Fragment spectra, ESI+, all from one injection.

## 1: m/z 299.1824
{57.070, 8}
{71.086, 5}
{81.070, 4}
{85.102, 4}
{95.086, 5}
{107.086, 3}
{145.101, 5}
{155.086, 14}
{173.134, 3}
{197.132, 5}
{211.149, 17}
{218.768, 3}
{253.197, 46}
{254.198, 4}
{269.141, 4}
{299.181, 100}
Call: Small ions: 155.086 C12H11+, 145.101 C11H13+, 107.086 C8H11+, 95.086 C7H11+, 85.102 C6H13+, 81.070 C6H9+, 71.086 C5H11+, 57.070 C4H9+. RT 5.7 min.

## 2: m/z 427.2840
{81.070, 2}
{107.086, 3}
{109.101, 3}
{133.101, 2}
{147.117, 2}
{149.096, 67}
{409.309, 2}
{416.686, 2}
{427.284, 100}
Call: Ion formula probably C27H39O4+. RT 6.0 min.
Peaks:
  107.086: C8H11+
  109.101: C8H13+
  149.096: C10H13O+
  427.284: C27H39O4+ (precursor)

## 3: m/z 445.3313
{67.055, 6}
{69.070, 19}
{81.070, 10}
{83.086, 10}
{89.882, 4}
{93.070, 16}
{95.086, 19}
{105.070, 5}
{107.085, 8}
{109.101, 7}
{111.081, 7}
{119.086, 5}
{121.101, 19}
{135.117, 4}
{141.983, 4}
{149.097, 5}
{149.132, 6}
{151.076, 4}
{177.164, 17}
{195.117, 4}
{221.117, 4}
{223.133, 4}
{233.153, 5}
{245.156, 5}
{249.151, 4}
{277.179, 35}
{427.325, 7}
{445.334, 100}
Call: Ion C28H45O4+, likely [M+H]+ of C28H44O4; structure open. RT 5.7 min.
Peaks:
  67.055: C5H7+
  69.070: C5H9+
  81.070: C6H9+
  83.086: C6H11+
  93.070: C7H9+
  95.086: C7H11+
  105.070: C8H9+
  107.085: C8H11+
  109.101: C8H13+
  111.081: C7H11O+
  119.086: C9H11+
  121.101: C9H13+
  135.117: C10H15+
  149.097: C10H13O+
  149.132: C11H17+
  151.076: C9H11O2+
  177.164: C13H21+
  195.117: C15H15+
  221.117: C13H17O3+
  223.133: C13H19O3+
  233.153: C15H21O2+
  277.179: C17H25O3+
  445.334: C28H45O4+ (precursor)

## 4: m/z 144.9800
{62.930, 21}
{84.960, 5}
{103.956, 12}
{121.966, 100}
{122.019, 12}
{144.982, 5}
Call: Likely inorganic or metal-containing ion. RT 6.0 min.

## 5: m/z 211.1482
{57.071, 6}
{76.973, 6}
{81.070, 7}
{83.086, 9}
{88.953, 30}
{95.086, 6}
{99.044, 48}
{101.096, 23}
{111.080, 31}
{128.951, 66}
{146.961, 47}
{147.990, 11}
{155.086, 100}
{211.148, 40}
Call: Ion formula C16H19+; adduct and structure open. A better scan would help confirm this. Much of the strong signal is not assigned to this ion. RT 5.9 min.

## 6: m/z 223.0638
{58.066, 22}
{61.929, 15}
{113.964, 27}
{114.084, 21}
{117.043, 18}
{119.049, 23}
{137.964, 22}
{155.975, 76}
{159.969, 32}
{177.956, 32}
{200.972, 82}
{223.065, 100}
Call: Likely inorganic or metal-containing ion. RT 5.9 min.

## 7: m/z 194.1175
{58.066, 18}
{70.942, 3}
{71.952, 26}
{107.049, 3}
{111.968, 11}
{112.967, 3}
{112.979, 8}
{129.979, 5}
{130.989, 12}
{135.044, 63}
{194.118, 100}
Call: Ion C11H16NO2+, likely [M]+ of C11H16NO2; structure open. RT 5.7 min.
Ranked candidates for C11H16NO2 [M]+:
  (4-carboxyphenyl)methyl-trimethylazanium, C[N+](C)(C)Cc1ccc(C(=O)O)cc1 (0.48)
  (3-carboxyphenyl)methyl-trimethylazanium, C[N+](C)(C)Cc1cccc(C(=O)O)c1 (0.03)
  none of these (0.49)
Peaks:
  58.066: C3H8N+
  107.049: C7H7O+ (C4H9NO lost)
  135.044: C8H7O2+ (C3H9N lost)
  194.118: C11H16NO2+ (precursor)

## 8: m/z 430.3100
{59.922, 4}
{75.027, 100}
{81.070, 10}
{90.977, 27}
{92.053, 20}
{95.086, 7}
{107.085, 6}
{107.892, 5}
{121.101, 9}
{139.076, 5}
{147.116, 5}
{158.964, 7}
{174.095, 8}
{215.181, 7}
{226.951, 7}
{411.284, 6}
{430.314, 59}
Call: Small ions: 147.116 C11H15+, 139.076 C8H11O2+, 121.101 C9H13+, 107.085 C8H11+, 95.086 C7H11+, 81.070 C6H9+. RT 5.6 min.

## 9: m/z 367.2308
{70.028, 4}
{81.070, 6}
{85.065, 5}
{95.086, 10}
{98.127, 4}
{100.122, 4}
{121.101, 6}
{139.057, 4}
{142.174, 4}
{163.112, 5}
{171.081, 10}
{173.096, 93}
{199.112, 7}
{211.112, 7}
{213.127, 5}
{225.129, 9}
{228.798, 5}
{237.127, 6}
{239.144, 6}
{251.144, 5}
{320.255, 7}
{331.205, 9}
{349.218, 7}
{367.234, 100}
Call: Formula candidates: C17H35O8+ (score 0.63, explains 49%). The first would be C17H34O8 as [M+H]+. If C17H35O8+: peaks explained: 199.112 C14H15O+, 173.096 C12H13O+, 171.081 C12H11O+, 163.112 C11H15O+, 121.101 C9H13+, 95.086 C7H11+, 85.065 C5H9O+, 81.070 C6H9+. RT 5.9 min.

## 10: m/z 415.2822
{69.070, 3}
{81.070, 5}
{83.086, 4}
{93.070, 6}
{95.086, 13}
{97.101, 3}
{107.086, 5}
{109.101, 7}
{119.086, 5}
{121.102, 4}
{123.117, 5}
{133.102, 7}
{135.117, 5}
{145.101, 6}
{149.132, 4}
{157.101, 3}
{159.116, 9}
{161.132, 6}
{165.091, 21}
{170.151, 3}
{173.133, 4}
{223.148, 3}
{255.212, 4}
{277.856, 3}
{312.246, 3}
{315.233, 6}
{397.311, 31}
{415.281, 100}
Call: Ion formula probably C24H40NaO4+. RT 5.7 min.
Peaks:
  69.070: C5H9+
  81.070: C6H9+
  83.086: C6H11+
  93.070: C7H9+
  95.086: C7H11+
  97.101: C7H13+
  107.086: C8H11+
  109.101: C8H13+
  119.086: C9H11+
  121.102: C9H13+
  123.117: C9H15+
  133.102: C10H13+
  135.117: C10H15+
  145.101: C11H13+
  149.132: C11H17+
  157.101: C12H13+
  159.116: C12H15+
  161.132: C12H17+
  165.091: C10H13O2+
  173.133: C13H17+
  223.148: C17H19+
  255.212: C19H27+
  312.246: C22H32O+•
  315.233: C21H31O2+
  415.281: C24H40NaO4+ (precursor)

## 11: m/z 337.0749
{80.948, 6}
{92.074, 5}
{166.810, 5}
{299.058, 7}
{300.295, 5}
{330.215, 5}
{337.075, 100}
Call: Likely siloxane background ion. A better scan would help confirm this. RT 5.9 min.

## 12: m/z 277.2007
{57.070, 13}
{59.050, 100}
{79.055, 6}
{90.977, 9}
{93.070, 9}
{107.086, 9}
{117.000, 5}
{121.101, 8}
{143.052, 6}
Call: Ion formula probably C14H29O5+. RT 5.7 min.
Peaks:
  57.070: C4H9+
  59.050: C3H7O+
  79.055: C6H7+
  93.070: C7H9+
  107.086: C8H11+
  121.101: C9H13+

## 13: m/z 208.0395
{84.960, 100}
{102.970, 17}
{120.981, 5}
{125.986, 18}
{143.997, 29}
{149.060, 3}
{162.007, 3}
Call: Likely calcium adduct ion: CaC7H10N3O2+. RT 5.6 min.

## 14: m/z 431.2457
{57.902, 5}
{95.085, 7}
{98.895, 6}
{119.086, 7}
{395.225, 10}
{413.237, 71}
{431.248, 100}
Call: Precursor loses H2O to 413.237, 2 H2O to 395.225. Formula candidates: C25H36ClN2O2+ (score 0.74, explains 79%). The first would be C25H35ClN2O2 as [M+H]+. If C25H36ClN2O2+: fragment formulas: 413.237 C25H34ClN2O+, 395.225 C25H32ClN2+, 119.086 C9H11+, 95.085 C7H11+. RT 5.7 min.

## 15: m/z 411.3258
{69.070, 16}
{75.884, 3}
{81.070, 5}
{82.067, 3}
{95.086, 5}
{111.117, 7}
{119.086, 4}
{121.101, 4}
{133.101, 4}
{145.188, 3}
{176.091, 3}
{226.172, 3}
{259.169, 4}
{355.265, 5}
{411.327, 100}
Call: Ion formula probably C28H43O2+. RT 5.9 min.
Ranked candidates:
  CC(C)CCCC(C)C1CCC2C3C=CC4=CC(=O)C5OC5(C)C4(C)C3CCC12C as [M+H]+ (0.24)
  C=C(CCC1(C)OC2C3CC1C21CCC2C(=CCC4CC(O)CCC42C)C31)C(C)C as [M+H]+ (0.06)
  Sinugrandisterol C, C=C(CCC(C)C1CCC2C3C(O)C4OC45CC(O)CC(O)C5(C)C3CCC12C)C(C)C as [M+H-2H2O]+ (0.04)
  none of these (0.66)
Peaks:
  69.070: C5H9+
  81.070: C6H9+
  95.086: C7H11+
  111.117: C8H15+
  119.086: C9H11+
  121.101: C9H13+
  133.101: C10H13+
  226.172: C17H22+•
  259.169: C17H23O2+
  411.327: C28H43O2+ (precursor)

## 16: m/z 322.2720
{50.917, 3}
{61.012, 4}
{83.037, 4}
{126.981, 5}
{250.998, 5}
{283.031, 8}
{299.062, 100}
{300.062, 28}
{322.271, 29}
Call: Likely siloxane background ion. RT 5.9 min.

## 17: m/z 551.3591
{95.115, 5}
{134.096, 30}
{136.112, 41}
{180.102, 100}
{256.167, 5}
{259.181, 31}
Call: Small ions: 136.112 C9H14N+, 134.096 C9H12N+. Formula candidates: C32H47N4O4+ (score 0.16, explains 93%). RT 5.7 min.

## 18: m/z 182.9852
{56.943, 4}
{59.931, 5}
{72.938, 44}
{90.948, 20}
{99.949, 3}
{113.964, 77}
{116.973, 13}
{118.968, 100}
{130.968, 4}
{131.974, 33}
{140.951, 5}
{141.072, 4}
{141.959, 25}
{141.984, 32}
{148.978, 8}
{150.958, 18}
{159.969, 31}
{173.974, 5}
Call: Likely inorganic or metal-containing ion. RT 5.8 min.

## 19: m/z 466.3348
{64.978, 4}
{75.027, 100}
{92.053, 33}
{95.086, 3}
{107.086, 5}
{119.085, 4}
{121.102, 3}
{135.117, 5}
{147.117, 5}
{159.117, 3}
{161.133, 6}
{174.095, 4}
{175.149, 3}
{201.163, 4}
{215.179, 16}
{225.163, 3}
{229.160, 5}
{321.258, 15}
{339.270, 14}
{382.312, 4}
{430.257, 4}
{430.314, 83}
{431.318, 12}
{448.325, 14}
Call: [M+H]+ of C27H47NO3S; a weak lead is CSCCNC(=O)CCC(C)C1CCC2C3CCC4CC(O)CCC4(C)C3CC(O)C12C or something close to it. RT 5.9 min.
Ranked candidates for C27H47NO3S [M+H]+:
  CSCCNC(=O)CCC(C)C1CCC2C3CCC4CC(O)CCC4(C)C3CC(O)C12C (0.30)
  CSCCNC(=O)CCC(C)C1CCC2C3C(O)CC4CC(O)CCC4(C)C3CCC12C (0.19)
  none of these (0.51)
Peaks:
  75.027: C3H7S+
  92.053: C3H10NS+
  107.086: C8H11+
  119.085: C9H11+
  135.117: C10H15+
  147.117: C11H15+
  161.133: C12H17+
  215.179: C16H23+
  229.160: C16H21O+
  321.258: C24H33+
  339.270: C24H35O+
  430.314: C27H44NOS+ (2 H2O lost)
  448.325: C27H46NO2S+ (H2O lost)

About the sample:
Species: Rattus norvegicus
Instrument: Q Exactive
Preparation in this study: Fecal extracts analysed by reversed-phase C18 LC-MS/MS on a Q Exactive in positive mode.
Setting: normal light-dark cycle
Treatment: prebiotic diet
Material: feces
Dataset: ONR Primary - Rat - fecal
